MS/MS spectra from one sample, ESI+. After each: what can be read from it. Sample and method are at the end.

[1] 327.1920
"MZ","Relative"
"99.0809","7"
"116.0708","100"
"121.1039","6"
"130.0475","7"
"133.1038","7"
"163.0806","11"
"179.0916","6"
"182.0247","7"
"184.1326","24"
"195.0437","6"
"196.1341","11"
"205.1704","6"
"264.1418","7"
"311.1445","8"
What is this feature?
C16H27N2O5+; most likely C16H26N2O5 as [M+H]+. No structure assigned. A better scan would help confirm this. Confidence 0.76. Retention 271 s.
Peaks: 99.0809 C6H11O+ | 116.0708 C5H10NO2+ | 179.0916 C7H15O5+ | 184.1326 C10H18NO2+ | 196.1341 C11H18NO2+ | 205.1704 C13H21N2+

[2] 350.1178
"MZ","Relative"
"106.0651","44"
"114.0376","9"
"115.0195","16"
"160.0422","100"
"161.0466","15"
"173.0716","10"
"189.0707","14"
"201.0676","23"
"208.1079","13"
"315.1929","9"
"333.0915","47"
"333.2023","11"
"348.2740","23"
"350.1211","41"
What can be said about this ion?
[M+H]+ of C16H19N3O4S; a weak lead is Ampicillin, CC1(C)SC2C(NC(=O)C(N)c3ccccc3)C(=O)N2C1C(=O)O or something close to it. Confidence 0.58. Retention 271 s.
Structure candidates for C16H19N3O4S [M+H]+, most likely first: Ampicillin, CC1(C)SC2C(NC(=O)C(N)c3ccccc3)C(=O)N2C1C(=O)O, p=0.58 | Penicillin T, CC1(C)SC2C(NC(=O)Cc3ccc(N)cc3)C(=O)N2C1C(=O)O, p=0.14 | other, p=0.28
Peaks: 106.0651 C7H8N+ | 114.0376 C5H8NS+ | 160.0422 C6H10NO2S+ | 173.0716 C10H9N2O+ | 208.1079 C10H14N3O2+ | 333.0915 C16H17N2O4S+ (loss of NH3) | 350.1211 C16H20N3O4S+ (precursor)

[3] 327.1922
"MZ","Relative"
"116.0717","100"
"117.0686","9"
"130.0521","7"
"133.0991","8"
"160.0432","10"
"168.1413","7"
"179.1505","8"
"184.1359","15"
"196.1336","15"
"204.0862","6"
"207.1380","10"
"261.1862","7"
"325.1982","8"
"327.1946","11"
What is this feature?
C16H27N2O5+; most likely C16H26N2O5 as [M+H]+. No structure assigned. A better scan would help confirm this. Confidence 0.76. Retention 272 s.
Peaks: 116.0717 C5H10NO2+ | 117.0686 C9H9+ | 196.1336 C11H18NO2+ | 204.0862 C8H14NO5+ | 207.1380 C13H19O2+ | 327.1946 C16H27N2O5+ (precursor)

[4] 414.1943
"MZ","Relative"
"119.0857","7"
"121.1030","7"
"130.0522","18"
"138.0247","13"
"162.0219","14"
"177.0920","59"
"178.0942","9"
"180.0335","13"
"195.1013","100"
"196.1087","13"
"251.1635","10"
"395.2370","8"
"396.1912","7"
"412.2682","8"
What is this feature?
Small ions: 121.1030 C9H13+. Formula: undetermined. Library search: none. Retention 273 s.

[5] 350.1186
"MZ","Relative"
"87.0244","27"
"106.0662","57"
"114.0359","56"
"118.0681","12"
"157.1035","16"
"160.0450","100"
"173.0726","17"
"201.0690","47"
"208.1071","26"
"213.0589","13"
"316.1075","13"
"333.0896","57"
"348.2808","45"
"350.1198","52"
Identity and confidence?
Ion formula probably C16H20N3O4S+. Confidence 0.62. Retention 273 s.
Peaks: 106.0662 C7H8N+ | 114.0359 C5H8NS+ | 118.0681 C5H12NS+ | 201.0690 C8H13N2O2S+ | 208.1071 C10H14N3O2+ | 213.0589 C10H13O3S+ | 333.0896 C16H17N2O4S+ (loss of NH3) | 350.1198 C16H20N3O4S+ (precursor)

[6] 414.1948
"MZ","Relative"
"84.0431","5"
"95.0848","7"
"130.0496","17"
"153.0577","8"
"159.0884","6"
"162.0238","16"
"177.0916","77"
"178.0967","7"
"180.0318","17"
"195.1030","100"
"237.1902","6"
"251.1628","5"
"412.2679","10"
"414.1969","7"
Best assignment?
Formula: undetermined. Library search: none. Retention 274 s.

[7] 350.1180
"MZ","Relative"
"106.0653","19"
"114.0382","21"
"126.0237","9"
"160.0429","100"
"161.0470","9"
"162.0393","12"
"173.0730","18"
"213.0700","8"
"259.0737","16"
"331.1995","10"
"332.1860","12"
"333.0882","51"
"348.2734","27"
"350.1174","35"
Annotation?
[M+H]+ of C16H19N3O4S; a weak lead is Ampicillin, CC1(C)SC2C(NC(=O)C(N)c3ccccc3)C(=O)N2C1C(=O)O or something close to it. Confidence 0.58. Retention 274 s.
Structure candidates for C16H19N3O4S [M+H]+, most likely first: Ampicillin, CC1(C)SC2C(NC(=O)C(N)c3ccccc3)C(=O)N2C1C(=O)O, p=0.58 | CC1(C)SC(=O)C(NC(=O)C(N)c2ccccc2)=CNC1C(=O)O, p=0.06 | CC1(C)SC(C2NC(=O)C(c3ccccc3)NC2=O)NC1C(=O)O, p=0.06 | other, p=0.30
Peaks: 106.0653 C7H8N+ | 114.0382 C5H8NS+ | 126.0237 C2H8NO3S+ | 160.0429 C6H10NO2S+ | 173.0730 C7H13N2OS+ | 213.0700 C9H13N2O2S+ | 333.0882 C16H17N2O4S+ (loss of NH3) | 350.1174 C16H20N3O4S+ (precursor)

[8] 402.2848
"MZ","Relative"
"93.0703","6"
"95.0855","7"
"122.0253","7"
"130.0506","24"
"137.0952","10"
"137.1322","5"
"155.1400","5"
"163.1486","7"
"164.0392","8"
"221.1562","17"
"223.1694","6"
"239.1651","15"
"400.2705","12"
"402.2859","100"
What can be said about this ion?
C21H40NO6+; most likely C21H39NO6 as [M+H]+. No structure assigned. A better scan would help confirm this. Confidence 0.83. Retention 274 s.
Peaks: 93.0703 C7H9+ | 95.0855 C7H11+ | 122.0253 C6H4NO2+ | 130.0506 C5H8NO3+ | 137.0952 C9H13O+ | 137.1322 C10H17+ | 163.1486 C12H19+ | 221.1562 C14H21O2+ | 223.1694 C14H23O2+ | 239.1651 C14H23O3+ | 402.2859 C21H40NO6+ (precursor)

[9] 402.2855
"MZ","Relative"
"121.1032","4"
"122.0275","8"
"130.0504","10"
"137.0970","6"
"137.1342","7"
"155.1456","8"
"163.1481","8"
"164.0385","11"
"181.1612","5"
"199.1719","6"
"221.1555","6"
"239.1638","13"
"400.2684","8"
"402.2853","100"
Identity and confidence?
Composition C21H40NO6+; not identified further. A better scan would help confirm this. Retention 276 s.

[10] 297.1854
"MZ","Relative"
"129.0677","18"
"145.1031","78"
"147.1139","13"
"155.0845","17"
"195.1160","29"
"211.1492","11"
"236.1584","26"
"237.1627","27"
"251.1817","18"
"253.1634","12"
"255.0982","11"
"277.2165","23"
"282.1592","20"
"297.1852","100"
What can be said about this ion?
Ion formula probably C20H25O2+. Retention 276 s.

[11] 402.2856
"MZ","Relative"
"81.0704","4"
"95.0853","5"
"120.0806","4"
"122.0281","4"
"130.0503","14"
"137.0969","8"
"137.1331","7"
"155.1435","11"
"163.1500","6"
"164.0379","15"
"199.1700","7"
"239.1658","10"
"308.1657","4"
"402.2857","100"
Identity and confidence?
C21H40NO6+; most likely C21H39NO6 as [M+H]+. No structure assigned. A better scan would help confirm this. Confidence 0.83. Retention 277 s.
Peaks: 81.0704 C6H9+ | 95.0853 C7H11+ | 120.0806 C8H10N+ | 130.0503 C5H8NO3+ | 137.0969 C9H13O+ | 137.1331 C10H17+ | 155.1435 C10H19O+ | 199.1700 C12H23O2+ | 239.1658 C14H23O3+ | 402.2857 C21H40NO6+ (precursor)

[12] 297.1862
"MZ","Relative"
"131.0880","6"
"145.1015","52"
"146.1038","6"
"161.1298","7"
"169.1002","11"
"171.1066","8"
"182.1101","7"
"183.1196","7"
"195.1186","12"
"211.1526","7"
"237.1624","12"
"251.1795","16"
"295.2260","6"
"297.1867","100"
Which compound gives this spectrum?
Ion formula probably C20H25O2+. Confidence 0.73. Retention 277 s.
Structure candidates, most likely first: C=C(C)c1ccc2c(c1)CCC1C2(C)CCC(O)C1(C)C(=O)O as [M+H-H2O]+, p=0.04 | Cc1ccc2c(c1)CCC1C2CCC2(C)C(=O)CC(=O)CC12 as [M+H]+, p=0.03 | CC(C)(O)c1ccc2c(c1)C(O)CC1C(C)(C(=O)O)CCCC21C as [M+H-2H2O]+, p=0.03 | other, p=0.90
Peaks: 145.1015 C11H13+ | 169.1002 C13H13+ | 195.1186 C15H15+ | 237.1624 C18H21+ (loss of C2H4O2) | 251.1795 C19H23+ (loss of CH2O2) | 297.1867 C20H25O2+ (precursor)

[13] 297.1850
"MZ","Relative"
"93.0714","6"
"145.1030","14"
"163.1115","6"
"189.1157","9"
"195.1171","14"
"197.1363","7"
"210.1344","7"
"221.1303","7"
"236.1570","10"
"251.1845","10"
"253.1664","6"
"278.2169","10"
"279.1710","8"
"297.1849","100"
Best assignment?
Small ions: 93.0714 C7H9+. Formula: undetermined. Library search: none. Retention 279 s.

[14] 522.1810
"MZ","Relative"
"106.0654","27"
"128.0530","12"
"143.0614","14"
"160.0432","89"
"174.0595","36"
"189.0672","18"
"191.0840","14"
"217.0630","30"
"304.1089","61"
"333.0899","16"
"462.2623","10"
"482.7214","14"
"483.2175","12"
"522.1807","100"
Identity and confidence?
C26H28N5O5S+; most likely C26H27N5O5S as [M+H]+. No structure assigned. Confidence 0.76. Retention 279 s.
Peaks: 106.0654 C7H8N+ | 128.0530 C6H10NS+ | 143.0614 C9H7N2+ | 160.0432 C6H10NO2S+ | 174.0595 C7H12NO2S+ | 189.0672 C10H9N2O2+ | 522.1807 C26H28N5O5S+ (precursor)

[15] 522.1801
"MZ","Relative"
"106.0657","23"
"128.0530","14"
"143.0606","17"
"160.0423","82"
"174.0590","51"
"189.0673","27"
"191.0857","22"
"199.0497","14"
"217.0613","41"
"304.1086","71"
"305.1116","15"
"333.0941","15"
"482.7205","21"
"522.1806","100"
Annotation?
C26H28N5O5S+; most likely C26H27N5O5S as [M+H]+. No structure assigned. Confidence 0.76. Retention 280 s.
Peaks: 106.0657 C7H8N+ | 128.0530 C6H10NS+ | 143.0606 C9H7N2+ | 160.0423 C6H10NO2S+ | 174.0590 C7H12NO2S+ | 522.1806 C26H28N5O5S+ (precursor)

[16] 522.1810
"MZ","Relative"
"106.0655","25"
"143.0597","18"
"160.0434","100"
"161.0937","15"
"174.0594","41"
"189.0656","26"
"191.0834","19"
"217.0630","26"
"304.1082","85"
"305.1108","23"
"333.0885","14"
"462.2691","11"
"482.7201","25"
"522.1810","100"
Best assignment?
C26H28N5O5S+; most likely C26H27N5O5S as [M+H]+. No structure assigned. Confidence 0.76. Retention 281 s.
Peaks: 106.0655 C7H8N+ | 143.0597 C9H7N2+ | 160.0434 C6H10NO2S+ | 161.0937 C6H13N2O3+ | 174.0594 C7H12NO2S+ | 189.0656 C10H9N2O2+ | 522.1810 C26H28N5O5S+ (precursor)

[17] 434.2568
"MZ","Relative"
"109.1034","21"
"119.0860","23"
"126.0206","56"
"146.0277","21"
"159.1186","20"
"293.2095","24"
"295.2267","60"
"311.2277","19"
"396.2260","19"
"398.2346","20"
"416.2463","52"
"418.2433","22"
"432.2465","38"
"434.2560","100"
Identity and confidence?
Mass differences fit H2O to 416.2463, 2 H2O to 398.2346. Small ions: 119.0860 C9H11+. Formula: undetermined. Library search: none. Retention 281 s.

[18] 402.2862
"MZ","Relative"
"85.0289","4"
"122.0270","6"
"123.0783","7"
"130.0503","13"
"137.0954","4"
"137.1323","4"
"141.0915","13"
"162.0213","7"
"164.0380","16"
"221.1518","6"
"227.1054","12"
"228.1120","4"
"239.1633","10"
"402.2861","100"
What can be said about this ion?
Ion formula probably C21H40NO6+. Retention 282 s.

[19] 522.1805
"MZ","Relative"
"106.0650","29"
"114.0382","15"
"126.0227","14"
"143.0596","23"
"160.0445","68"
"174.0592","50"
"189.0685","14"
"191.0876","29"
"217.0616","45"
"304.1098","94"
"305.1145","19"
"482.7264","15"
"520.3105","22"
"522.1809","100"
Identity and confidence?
C26H28N5O5S+; most likely C26H27N5O5S as [M+H]+. No structure assigned. Confidence 0.76. Retention 283 s.
Peaks: 106.0650 C7H8N+ | 114.0382 C5H8NS+ | 126.0227 C2H8NO3S+ | 143.0596 C9H7N2+ | 160.0445 C6H10NO2S+ | 174.0592 C7H12NO2S+ | 522.1809 C26H28N5O5S+ (precursor)

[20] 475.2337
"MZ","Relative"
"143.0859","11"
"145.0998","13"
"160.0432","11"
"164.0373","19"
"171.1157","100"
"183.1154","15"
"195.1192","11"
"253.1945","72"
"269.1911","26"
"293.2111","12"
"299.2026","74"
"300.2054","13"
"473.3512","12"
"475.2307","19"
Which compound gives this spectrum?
Ion formula probably C26H35O8+. Confidence 0.81. Retention 283 s.
Peaks: 143.0859 C11H11+ | 145.0998 C11H13+ | 171.1157 C13H15+ | 183.1154 C14H15+ | 253.1945 C19H25+ | 269.1911 C19H25O+ | 293.2111 C18H29O3+ | 299.2026 C20H27O2+ | 475.2307 C26H35O8+ (precursor)

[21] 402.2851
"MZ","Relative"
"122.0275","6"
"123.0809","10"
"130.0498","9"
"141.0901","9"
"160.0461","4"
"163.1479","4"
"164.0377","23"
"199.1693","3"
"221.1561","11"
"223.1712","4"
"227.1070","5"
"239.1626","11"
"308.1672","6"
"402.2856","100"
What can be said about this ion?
Ion formula probably C21H40NO6+. Confidence 0.65. Retention 283 s.
Peaks: 123.0809 C8H11O+ | 130.0498 C5H8NO3+ | 141.0901 C8H13O2+ | 163.1479 C12H19+ | 199.1693 C12H23O2+ | 221.1561 C14H21O2+ | 223.1712 C14H23O2+ | 239.1626 C14H23O3+ | 402.2856 C21H40NO6+ (precursor)

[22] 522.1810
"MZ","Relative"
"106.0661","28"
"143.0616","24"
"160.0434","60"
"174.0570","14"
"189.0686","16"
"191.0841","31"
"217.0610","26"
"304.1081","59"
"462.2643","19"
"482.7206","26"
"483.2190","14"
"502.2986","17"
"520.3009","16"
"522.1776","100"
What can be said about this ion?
C26H28N5O5S+; most likely C26H27N5O5S as [M+H]+. No structure assigned. Confidence 0.75. Retention 285 s.
Peaks: 106.0661 C7H8N+ | 143.0616 C9H7N2+ | 160.0434 C6H10NO2S+ | 522.1776 C26H28N5O5S+ (precursor)

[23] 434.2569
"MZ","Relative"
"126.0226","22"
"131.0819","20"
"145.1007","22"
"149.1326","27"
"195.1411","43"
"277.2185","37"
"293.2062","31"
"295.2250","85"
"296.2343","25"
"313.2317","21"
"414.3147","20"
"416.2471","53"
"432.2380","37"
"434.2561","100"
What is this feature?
Mass differences fit H2O to 416.2471. Formula: undetermined. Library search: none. Retention 286 s.

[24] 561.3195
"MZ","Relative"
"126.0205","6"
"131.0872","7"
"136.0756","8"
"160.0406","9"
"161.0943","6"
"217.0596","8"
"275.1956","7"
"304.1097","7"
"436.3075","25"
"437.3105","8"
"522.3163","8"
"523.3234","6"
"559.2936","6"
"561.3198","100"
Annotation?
Formula: undetermined. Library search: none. Retention 286 s.

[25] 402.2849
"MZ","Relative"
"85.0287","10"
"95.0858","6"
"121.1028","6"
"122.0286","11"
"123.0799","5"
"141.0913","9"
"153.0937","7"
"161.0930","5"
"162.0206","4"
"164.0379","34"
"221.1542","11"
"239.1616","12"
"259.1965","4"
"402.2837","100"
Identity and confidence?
Small ions: 121.1028 C9H13+. Formula: undetermined. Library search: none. Retention 286 s.

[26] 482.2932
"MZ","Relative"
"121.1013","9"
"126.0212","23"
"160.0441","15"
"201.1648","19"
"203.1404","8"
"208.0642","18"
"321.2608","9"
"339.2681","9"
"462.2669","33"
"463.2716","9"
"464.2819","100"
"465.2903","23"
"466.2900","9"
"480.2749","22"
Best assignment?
Mass differences fit H2O to 464.2819. Tentative formulas, best first: C26H44NO5S+ 0.87. If C26H44NO5S+: assigned ions: 464.2819 C26H42NO4S+, 339.2681 C24H35O+, 208.0642 C7H14NO4S+, 201.1648 C15H21+, 160.0441 C6H10NO2S+, 126.0212 C2H8NO3S+, 121.1013 C9H13+. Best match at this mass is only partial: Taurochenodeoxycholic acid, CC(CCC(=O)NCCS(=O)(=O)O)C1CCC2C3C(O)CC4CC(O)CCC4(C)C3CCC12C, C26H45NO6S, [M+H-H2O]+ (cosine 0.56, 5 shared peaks). Retention 287 s.

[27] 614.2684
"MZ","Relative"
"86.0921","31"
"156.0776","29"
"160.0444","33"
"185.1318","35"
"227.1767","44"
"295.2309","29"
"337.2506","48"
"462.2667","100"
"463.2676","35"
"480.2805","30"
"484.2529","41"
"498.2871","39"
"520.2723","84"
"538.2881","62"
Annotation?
Formula: undetermined. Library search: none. Retention 287 s.

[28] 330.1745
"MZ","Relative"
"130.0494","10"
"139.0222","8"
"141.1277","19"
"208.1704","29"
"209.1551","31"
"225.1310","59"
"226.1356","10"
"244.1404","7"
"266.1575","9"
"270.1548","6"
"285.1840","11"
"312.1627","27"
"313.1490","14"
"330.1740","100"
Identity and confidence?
C16H28NO4S+; most likely C16H27NO4S as [M+H]+. No structure assigned. Class: Carboxylic acids and derivatives. Confidence 0.90. Retention 290 s.
Peaks: 130.0494 C5H8NO3+ | 139.0222 C7H7OS+ | 141.1277 C9H17O+ | 208.1704 C13H22NO+ | 209.1551 C13H21O2+ | 225.1310 C13H21OS+ | 266.1575 C15H24NOS+ (loss of CH2O2 + H2O) | 270.1548 C14H24NO2S+ (loss of C2H4O2) | 312.1627 C16H26NO3S+ (loss of H2O) | 313.1490 C16H25O4S+ (loss of NH3) | 330.1740 C16H28NO4S+ (precursor)

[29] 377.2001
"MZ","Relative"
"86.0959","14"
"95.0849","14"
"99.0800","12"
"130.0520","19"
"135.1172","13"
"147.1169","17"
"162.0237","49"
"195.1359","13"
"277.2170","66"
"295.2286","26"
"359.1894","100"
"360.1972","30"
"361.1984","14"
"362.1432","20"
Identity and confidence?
Tentatively CNCC(O)c1ccc(Cl)c(C(=O)NCC23CC4CC(CC(C4)C2)C3)c1 (C21H29ClN2O2, [M+H]+). A better scan would help confirm this. Confidence 0.63. Retention 290 s.
Structure candidates for C21H29ClN2O2 [M+H]+, most likely first: CNCC(O)c1ccc(Cl)c(C(=O)NCC23CC4CC(CC(C4)C2)C3)c1, p=0.63 | other, p=0.37
Peaks: 86.0959 C5H12N+ | 95.0849 C7H11+ | 99.0800 C6H11O+ | 135.1172 C10H15+ | 147.1169 C11H15+ | 277.2170 C18H29O2+ (loss of C3HClN2) | 359.1894 C21H28ClN2O+ (loss of H2O)

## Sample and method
Source: Mus musculus
Acquired on: maXis
Preparation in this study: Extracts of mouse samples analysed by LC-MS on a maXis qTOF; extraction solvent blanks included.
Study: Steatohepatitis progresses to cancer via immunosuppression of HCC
